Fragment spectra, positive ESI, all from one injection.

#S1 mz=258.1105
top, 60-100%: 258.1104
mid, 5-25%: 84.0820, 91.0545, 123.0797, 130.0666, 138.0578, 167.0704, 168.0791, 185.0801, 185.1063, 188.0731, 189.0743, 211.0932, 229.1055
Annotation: Composition C13H17NNaO3+; not identified further. Another ion of the same compound would help confirm this. It comes off at 177 s.

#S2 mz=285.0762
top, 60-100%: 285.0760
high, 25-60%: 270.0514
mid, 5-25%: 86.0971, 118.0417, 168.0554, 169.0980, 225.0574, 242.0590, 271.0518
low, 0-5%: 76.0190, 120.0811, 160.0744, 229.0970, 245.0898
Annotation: Fragments with one fitting formula: 168.0554 C10H6N3+, 120.0811 C8H10N+, 86.0971 C5H12N+. No formula scored well. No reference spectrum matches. It comes off at 178 s.

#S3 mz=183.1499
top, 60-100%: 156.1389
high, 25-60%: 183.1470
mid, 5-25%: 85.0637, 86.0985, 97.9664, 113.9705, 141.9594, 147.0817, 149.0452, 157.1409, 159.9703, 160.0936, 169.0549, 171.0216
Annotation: Tentative composition C10H19N2O+. It comes off at 179 s.
Assigned peaks: 156.1389 = C9H18NO+ (HCN lost)

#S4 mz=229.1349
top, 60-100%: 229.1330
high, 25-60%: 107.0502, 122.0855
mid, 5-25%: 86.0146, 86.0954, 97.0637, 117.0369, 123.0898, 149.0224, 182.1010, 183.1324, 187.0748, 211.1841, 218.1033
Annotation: Tentative composition C14H17N2O+. This scan alone may not settle the call. It comes off at 180 s.

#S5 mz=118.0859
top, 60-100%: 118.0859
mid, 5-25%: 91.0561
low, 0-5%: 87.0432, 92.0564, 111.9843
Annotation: Composition C5H12NO2+; not identified further. This scan alone may not settle the call. It comes off at 181 s.

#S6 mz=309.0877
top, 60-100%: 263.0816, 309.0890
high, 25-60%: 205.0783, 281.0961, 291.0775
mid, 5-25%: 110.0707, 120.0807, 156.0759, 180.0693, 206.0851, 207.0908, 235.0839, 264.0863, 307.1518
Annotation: Likely formula C17H12N2O4 ([M+H]+, ion C17H13N2O4+). It comes off at 182 s.

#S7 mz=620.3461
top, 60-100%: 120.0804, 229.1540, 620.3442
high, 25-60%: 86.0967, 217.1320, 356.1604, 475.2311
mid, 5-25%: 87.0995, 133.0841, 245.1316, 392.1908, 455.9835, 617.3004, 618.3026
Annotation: Tentative composition C34H46N5O6+. This spectrum alone may not be enough to confirm it. It comes off at 182 s.
Assigned peaks: 86.0967 = C5H12N+ | 120.0804 = C8H10N+ | 245.1316 = C19H17+ | 356.1604 = C19H22N3O4+ | 620.3442 = C34H46N5O6+ (precursor)

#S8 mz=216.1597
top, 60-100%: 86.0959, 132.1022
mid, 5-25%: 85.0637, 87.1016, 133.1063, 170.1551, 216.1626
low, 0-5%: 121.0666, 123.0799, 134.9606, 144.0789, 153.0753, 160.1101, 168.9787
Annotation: Likely formula C11H21NO3 ([M+H]+, ion C11H22NO3+). This scan alone may not settle the call. It comes off at 183 s.
Assigned peaks: 86.0959 = C5H12N+ | 123.0799 = C8H11O+ (C3H11NO2 lost) | 132.1022 = C6H14NO2+ (C5H8O lost) | 170.1551 = C10H20NO+ (CH2O2 lost)

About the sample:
Organism: Eggerthella lenta
Acquired on: maXis
Preparation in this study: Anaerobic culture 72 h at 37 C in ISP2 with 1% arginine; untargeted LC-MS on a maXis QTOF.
Strain: 1160AFAAUCSF
Method: maXis
Time: 72 h
Medium: ISP2 with 1% arginine
Setting: anaerobic, 37 C
Study: UCSF E lenta cultures of 30 isolates
Keywords: culture
MassIVE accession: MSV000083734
